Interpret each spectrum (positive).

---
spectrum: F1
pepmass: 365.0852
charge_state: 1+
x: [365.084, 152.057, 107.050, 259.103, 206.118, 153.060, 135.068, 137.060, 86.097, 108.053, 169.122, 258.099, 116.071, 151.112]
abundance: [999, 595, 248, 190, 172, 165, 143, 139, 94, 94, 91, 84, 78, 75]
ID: Low-mass fragments fit 151.112 C10H15O+, 116.071 C5H10NO2+, 107.050 C7H7O+, 86.097 C5H12N+. Often a marker: 86.097 (leucine or isoleucine immonium); isomers are possible. Retention time: 7.9 min.

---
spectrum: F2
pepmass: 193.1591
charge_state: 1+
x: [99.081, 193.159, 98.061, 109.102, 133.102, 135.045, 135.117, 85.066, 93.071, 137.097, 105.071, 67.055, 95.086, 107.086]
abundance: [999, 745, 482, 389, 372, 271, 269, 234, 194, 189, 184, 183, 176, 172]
ion: ["C6H11O+ loss of C7H10", "C13H21O+ (precursor)", null, "C8H13+ loss of C5H8O", "C10H13+ loss of C3H8O", null, "C10H15+ loss of C3H6O", "C5H9O+ loss of C8H12", "C7H9+ loss of C6H12O", "C9H13O+ loss of C4H8", "C8H9+ loss of C5H12O", "C5H7+ loss of C8H14O", "C7H11+ loss of C6H10O", "C8H11+ loss of C5H10O"]
ID: Ion C13H21O+, likely [M+H]+ of C13H20O; structure open. (p = 0.72). Retention time: 7.9 min.
Possible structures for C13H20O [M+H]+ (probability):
Ionone, CC(=O)C=CC1C(C)=CCCC1(C)C 0.06
pseudoionone, CC(=O)C=CC=C(C)CCC=C(C)C 0.06
Edulan II, CC1CC=C2C(C)(C)CC=CC2(C)O1 0.03
none of these 0.85

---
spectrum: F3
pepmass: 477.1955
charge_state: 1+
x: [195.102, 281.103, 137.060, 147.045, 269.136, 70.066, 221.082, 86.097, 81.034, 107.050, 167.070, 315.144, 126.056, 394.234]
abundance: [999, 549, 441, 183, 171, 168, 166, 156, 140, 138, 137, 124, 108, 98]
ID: Precursor loses C6H10O5 to 315.144. Low-mass fragments fit 126.056 C6H8NO2+, 107.050 C7H7O+, 86.097 C5H12N+, 81.034 C5H5O+, 70.066 C4H8N+. Often a marker: 86.097 (leucine or isoleucine immonium), 70.066 (proline immonium); isomers are possible. Retention time: 7.9 min.

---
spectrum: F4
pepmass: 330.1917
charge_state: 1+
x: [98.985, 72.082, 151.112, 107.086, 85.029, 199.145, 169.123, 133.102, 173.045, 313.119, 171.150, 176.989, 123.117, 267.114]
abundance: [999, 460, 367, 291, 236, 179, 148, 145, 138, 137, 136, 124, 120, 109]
ion: [null, "C4H10N+", "C10H15O+ loss of C6H13NO5", "C8H11+", "C4H5O2+", null, "C10H17O2+ loss of C6H11NO4", "C10H13+ loss of C6H15NO6", "C7H9O5+ loss of C9H19NO", null, null, null, "C9H15+", null]
ID: Ion formula probably C16H28NO6+. Another ion of the same compound would help confirm this. (p = 0.79). Retention time: 7.9 min.

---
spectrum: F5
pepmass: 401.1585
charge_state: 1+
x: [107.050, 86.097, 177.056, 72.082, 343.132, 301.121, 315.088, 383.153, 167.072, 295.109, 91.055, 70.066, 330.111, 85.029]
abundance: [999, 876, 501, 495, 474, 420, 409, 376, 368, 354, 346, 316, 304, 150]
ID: Low-mass fragments fit 167.072 C9H11O3+, 107.050 C7H7O+, 91.055 C7H7+, 86.097 C5H12N+, 85.029 C4H5O2+, 72.082 C4H10N+, 70.066 C4H8N+. Often a marker: 91.055 (benzyl or tropylium), 86.097 (leucine or isoleucine immonium), 70.066 (proline immonium); isomers are possible. Retention time: 8.0 min.

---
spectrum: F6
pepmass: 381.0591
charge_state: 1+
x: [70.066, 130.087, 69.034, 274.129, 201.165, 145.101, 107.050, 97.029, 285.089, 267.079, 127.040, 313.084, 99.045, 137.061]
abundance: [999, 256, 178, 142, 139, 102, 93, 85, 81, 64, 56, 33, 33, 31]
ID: Low-mass fragments fit 130.087 C6H12NO2+, 127.040 C6H7O3+, 107.050 C7H7O+, 97.029 C5H5O2+, 70.066 C4H8N+, 69.034 C4H5O+. Often a marker: 70.066 (proline immonium); isomers are possible. Retention time: 7.9 min.

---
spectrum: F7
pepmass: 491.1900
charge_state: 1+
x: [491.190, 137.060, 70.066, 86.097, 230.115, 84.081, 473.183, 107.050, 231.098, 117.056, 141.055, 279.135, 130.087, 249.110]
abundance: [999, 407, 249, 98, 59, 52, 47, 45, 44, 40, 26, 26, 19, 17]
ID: Low-mass fragments fit 141.055 C7H9O3+, 117.056 C5H9O3+, 107.050 C7H7O+, 86.097 C5H12N+, 84.081 C5H10N+, 70.066 C4H8N+. Often a marker: 86.097 (leucine or isoleucine immonium), 70.066 (proline immonium); isomers are possible. Retention time: 8.0 min.

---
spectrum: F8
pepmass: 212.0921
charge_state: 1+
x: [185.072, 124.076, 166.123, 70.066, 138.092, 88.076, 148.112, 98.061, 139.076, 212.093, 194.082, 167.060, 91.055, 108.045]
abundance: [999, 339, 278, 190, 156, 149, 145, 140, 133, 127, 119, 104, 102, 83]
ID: Ion formula probably C10H14NO4+. Retention time: 7.9 min.

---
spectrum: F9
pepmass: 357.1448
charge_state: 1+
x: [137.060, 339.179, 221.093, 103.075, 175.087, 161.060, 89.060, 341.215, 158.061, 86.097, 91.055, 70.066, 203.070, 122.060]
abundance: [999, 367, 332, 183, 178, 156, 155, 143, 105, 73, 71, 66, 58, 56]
ion: ["C8H9O2+", null, "C11H13N2O3+ loss of C8H8O2", "C5H11O2+", "C10H11N2O+ loss of C9H10O4", "C10H9O2+ loss of C9H12N2O3", null, null, "C10H8NO+ loss of C9H13NO4", "C5H12N+", "C7H7+", "C4H8N+", null, "C7H8NO+"]
ID: Tentatively COc1cc(CNC(Cc2c[nH]c3ccc(O)cc23)C(=O)O)ccc1O (C19H20N2O5, [M+H]+). (p = 0.65). Retention time: 7.9 min.
Possible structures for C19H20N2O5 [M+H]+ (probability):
COc1cc(CNC(Cc2c[nH]c3ccc(O)cc23)C(=O)O)ccc1O 0.65
none of these 0.35

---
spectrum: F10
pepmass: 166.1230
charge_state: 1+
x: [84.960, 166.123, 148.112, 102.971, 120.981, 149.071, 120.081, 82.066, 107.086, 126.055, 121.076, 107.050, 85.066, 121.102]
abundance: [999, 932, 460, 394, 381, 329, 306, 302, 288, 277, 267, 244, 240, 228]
ion: [null, "C10H16NO+ (precursor)", "C10H14N+ loss of H2O", null, null, null, "C8H10N+ loss of C2H6O", "C5H8N+ loss of C5H8O", "C8H11+ loss of C2H5NO", null, null, "C7H7O+ loss of C3H9N", "C5H9O+ loss of C5H7N", "C9H13+ loss of CH3NO"]
ID: Composition C10H16NO+; not identified further. (p = 0.97). Retention time: 8.0 min.

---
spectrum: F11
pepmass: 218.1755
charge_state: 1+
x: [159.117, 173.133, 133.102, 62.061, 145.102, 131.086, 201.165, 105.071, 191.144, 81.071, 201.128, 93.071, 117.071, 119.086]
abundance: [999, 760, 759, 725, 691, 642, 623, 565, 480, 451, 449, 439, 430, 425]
ion: [null, null, "C10H13+ loss of CH11NO3", "C2H8NO+ loss of C9H16O2", null, null, null, "C8H9+ loss of C3H15NO3", null, "C6H9+ loss of C5H15NO3", null, "C7H9+ loss of C4H15NO3", "C9H9+ loss of C2H15NO3", "C9H11+ loss of C2H13NO3"]
ID: Ion C11H24NO3+, likely [M+H]+ of C11H23NO3; structure open. (p = 0.93). Retention time: 8.0 min.

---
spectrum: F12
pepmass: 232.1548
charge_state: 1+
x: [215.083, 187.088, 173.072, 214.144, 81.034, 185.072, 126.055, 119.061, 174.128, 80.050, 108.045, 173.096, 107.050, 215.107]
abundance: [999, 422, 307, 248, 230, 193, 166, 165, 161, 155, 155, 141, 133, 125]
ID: Ion formula probably C11H22NO4+. Another ion of the same compound would help confirm this. Much of the strong signal is not assigned to this ion. Retention time: 7.9 min.

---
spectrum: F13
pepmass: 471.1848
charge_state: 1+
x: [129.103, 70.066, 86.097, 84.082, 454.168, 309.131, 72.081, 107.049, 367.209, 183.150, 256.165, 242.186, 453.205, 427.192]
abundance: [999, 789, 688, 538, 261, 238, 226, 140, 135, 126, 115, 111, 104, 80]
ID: Low-mass fragments fit 129.103 C6H13N2O+, 107.049 C7H7O+, 86.097 C5H12N+, 84.082 C5H10N+, 72.081 C4H10N+, 70.066 C4H8N+. Often a marker: 86.097 (leucine or isoleucine immonium), 84.082 (lysine or pipecolate immonium), 70.066 (proline immonium); isomers are possible. Retention time: 8.0 min.

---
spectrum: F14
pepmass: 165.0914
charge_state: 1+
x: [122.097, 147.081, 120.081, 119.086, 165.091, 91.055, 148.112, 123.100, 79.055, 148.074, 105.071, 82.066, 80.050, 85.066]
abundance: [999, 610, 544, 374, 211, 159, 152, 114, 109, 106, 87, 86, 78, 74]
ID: Precursor loses H2O to 147.081, CH2O2 to 119.086. Low-mass fragments fit 147.081 C10H11O+, 120.081 C8H10N+, 119.086 C9H11+, 105.071 C8H9+, 91.055 C7H7+, 85.066 C5H9O+, 79.055 C6H7+. Often a marker: 120.081 (phenylalanine immonium), 91.055 (benzyl or tropylium); isomers are possible. Retention time: 8.0 min.

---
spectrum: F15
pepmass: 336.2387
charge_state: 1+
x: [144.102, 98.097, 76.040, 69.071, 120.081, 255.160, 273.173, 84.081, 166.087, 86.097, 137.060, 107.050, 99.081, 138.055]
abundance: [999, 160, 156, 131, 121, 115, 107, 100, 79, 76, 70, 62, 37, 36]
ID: Tentative formulas, best first: C16H34NO6+, score 0.85. If C16H34NO6+: fragment formulas: 255.160 C14H23O4+, 166.087 C9H12NO2+, 137.060 C8H9O2+, 107.050 C7H7O+, 69.071 C5H9+. Retention time: 8.0 min.

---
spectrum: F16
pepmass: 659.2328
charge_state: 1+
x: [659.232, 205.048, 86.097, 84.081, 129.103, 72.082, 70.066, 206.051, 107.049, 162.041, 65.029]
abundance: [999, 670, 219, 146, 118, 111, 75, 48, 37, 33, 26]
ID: Low-mass fragments fit 129.103 C6H13N2O+, 107.049 C7H7O+, 86.097 C5H12N+, 84.081 C5H10N+, 72.082 C4H10N+, 70.066 C4H8N+. Often a marker: 86.097 (leucine or isoleucine immonium), 84.081 (lysine or pipecolate immonium); isomers are possible. Retention time: 7.9 min.

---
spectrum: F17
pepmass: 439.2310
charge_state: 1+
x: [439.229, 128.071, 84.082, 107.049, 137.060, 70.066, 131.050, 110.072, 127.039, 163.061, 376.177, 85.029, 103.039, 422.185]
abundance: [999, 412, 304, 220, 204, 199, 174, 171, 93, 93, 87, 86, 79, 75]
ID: Low-mass fragments fit 128.071 C6H10NO2+, 127.039 C6H7O3+, 110.072 C5H8N3+, 107.049 C7H7O+, 103.039 C4H7O3+, 85.029 C4H5O2+, 84.082 C5H10N+, 70.066 C4H8N+. Often a marker: 110.072 (histidine immonium), 84.082 (lysine or pipecolate immonium), 70.066 (proline immonium); isomers are possible. Tentative formulas, best first: C19H31N6O6+, score 0.15. Retention time: 8.0 min.

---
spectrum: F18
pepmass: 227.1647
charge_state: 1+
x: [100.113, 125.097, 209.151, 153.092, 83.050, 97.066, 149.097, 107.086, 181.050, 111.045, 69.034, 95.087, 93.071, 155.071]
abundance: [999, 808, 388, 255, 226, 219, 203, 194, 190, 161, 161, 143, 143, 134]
ion: [null, "C8H13O+ loss of C5H10O2", null, "C9H13O2+ loss of C4H10O", "C5H7O+ loss of C8H16O2", "C6H9O+ loss of C7H14O2", "C10H13O+ loss of C3H10O2", "C8H11+ loss of C5H12O3", null, "C6H7O2+ loss of C7H16O", "C4H5O+ loss of C9H18O2", "C7H11+ loss of C6H12O3", "C7H9+ loss of C6H14O3", "C8H11O3+ loss of C5H12"]
ID: Ion C13H23O3+, likely [M+H]+ of C13H22O3; structure open. (p = 0.96). Retention time: 7.9 min.

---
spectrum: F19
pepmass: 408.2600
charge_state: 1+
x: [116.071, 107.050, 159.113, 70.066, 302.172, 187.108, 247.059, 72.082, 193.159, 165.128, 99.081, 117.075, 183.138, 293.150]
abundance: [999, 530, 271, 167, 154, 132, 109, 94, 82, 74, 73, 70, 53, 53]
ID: Tentative formulas, best first: C19H38NO8+, score 0.62. If C19H38NO8+: peaks explained: 193.159 C13H21O+, 183.138 C11H19O2+, 165.128 C11H17O+, 107.050 C7H7O+, 99.081 C6H11O+. Retention time: 8.0 min.

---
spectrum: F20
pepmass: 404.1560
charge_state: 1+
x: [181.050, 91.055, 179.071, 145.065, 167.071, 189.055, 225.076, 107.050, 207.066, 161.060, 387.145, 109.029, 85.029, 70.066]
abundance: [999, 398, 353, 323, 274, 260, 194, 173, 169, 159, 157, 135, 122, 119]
ion: ["C9H9O4+", "C7H7+", "C10H11O3+", "C10H9O+", "C9H11O3+", "C11H9O3+", "C11H13O5+ loss of C6H13NO5", "C7H7O+", "C11H11O4+ loss of C6H15NO6", "C10H9O2+", null, "C6H5O2+", "C4H5O2+", null]
ID: Ion C17H26NO10+, likely [M+NH4]+ of C17H22O10; structure open. (p = 0.80). Retention time: 7.9 min.

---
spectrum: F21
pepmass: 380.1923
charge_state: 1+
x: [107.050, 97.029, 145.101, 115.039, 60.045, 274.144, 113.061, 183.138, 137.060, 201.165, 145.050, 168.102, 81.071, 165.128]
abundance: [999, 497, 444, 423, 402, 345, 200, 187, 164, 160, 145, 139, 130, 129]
ion: ["C7H7O+", "C5H5O2+", "C11H13+", "C5H7O3+", "C2H6NO+", null, "C6H9O2+", "C11H19O2+ loss of C5H11NO7", "C8H9O2+", "C15H21+ loss of CH9NO9", "C6H9O4+", "C9H14NO2+", "C6H9+", "C11H17O+"]
ID: Ion formula probably C16H30NO9+. Another ion of the same compound would help confirm this. (p = 0.78). Retention time: 8.0 min.

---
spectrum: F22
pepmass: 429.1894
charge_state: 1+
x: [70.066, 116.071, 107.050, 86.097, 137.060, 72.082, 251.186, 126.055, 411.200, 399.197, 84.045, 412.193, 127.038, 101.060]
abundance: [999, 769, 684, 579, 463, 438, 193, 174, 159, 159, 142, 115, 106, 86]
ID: Low-mass fragments fit 126.055 C6H8NO2+, 116.071 C5H10NO2+, 107.050 C7H7O+, 86.097 C5H12N+, 84.045 C4H6NO+, 72.082 C4H10N+. Often a marker: 86.097 (leucine or isoleucine immonium); isomers are possible. Retention time: 7.9 min.

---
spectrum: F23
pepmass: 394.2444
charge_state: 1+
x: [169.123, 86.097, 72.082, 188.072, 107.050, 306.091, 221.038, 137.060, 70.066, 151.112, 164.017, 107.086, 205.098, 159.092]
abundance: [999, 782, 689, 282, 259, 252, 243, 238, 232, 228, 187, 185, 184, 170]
ion: ["C10H17O2+", null, null, "C11H10NO2+", "C7H7O+", null, null, "C8H9O2+", null, "C10H15O+", null, "C8H11+", null, null]
ID: Composition C18H36NO8+; not identified further. This scan alone may not settle the call. (p = 0.94). Retention time: 7.9 min.

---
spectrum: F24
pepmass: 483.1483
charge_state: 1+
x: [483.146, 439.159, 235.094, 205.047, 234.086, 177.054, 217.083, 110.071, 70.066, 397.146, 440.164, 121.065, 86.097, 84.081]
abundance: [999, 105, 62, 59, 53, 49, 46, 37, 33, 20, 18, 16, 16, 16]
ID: Precursor loses CO2 to 439.159. Low-mass fragments fit 121.065 C8H9O+, 110.071 C5H8N3+, 86.097 C5H12N+, 84.081 C5H10N+, 70.066 C4H8N+. Often a marker: 110.071 (histidine immonium), 86.097 (leucine or isoleucine immonium), 84.081 (lysine or pipecolate immonium); isomers are possible. Retention time: 8.0 min.

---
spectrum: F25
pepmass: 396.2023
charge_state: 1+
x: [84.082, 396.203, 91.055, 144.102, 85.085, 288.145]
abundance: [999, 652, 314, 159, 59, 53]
ion: ["C5H10N+", "C20H30NO7+ (precursor)", "C7H7+", "C7H14NO2+", null, "C13H22NO6+ loss of C7H8O"]
ID: Ion formula probably C20H30NO7+. (p = 0.72). Retention time: 8.0 min.

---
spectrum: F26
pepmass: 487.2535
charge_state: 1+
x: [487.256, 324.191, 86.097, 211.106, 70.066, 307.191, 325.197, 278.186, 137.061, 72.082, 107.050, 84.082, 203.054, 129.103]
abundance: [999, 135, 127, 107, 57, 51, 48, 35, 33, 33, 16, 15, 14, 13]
ion: ["C23H36N4NaO6+ (precursor)", "C14H27N3NaO4+ loss of C9H9NO2", "C5H12N+", "C8H16N2NaO3+", "C4H8N+", "C17H24N4Na+ loss of C6H12O6", null, null, "C8H9O2+", "C4H10N+", "C7H7O+", "C5H10N+", "C6H12NaO6+", "C6H13N2O+"]
ID: Ion C23H36N4NaO6+, likely [M+Na]+ of C23H36N4O6; structure open. Likely class: Polypeptides. (p = 0.86). Retention time: 8.0 min.

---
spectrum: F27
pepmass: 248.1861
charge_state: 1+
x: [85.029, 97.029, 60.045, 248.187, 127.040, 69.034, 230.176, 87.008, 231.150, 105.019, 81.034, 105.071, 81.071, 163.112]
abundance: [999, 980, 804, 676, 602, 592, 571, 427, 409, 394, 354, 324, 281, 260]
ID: Precursor loses H2O to 230.176. Low-mass fragments fit 105.019 C3H5O4+. Retention time: 7.9 min.

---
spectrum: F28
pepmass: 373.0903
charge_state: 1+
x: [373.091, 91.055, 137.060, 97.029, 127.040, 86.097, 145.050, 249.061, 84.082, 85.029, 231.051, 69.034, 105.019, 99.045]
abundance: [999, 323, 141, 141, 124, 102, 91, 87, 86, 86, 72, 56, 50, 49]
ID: Low-mass fragments fit 127.040 C6H7O3+, 105.019 C3H5O4+, 99.045 C5H7O2+, 97.029 C5H5O2+, 91.055 C7H7+, 86.097 C5H12N+, 85.029 C4H5O2+, 84.082 C5H10N+, 69.034 C4H5O+. Often a marker: 91.055 (benzyl or tropylium), 86.097 (leucine or isoleucine immonium), 84.082 (lysine or pipecolate immonium); isomers are possible. Retention time: 8.0 min.

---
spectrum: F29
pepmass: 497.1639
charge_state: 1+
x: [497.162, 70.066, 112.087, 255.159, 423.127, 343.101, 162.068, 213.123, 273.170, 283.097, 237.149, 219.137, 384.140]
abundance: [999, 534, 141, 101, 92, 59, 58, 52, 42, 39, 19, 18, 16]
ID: Low-mass fragments fit 112.087 C5H10N3+, 70.066 C4H8N+. Often a marker: 70.066 (proline immonium); isomers are possible. Retention time: 8.0 min.

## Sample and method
Sample origin: Cyrtopodium glutiniferum
Instrument: Q Exactive Plus
Preparation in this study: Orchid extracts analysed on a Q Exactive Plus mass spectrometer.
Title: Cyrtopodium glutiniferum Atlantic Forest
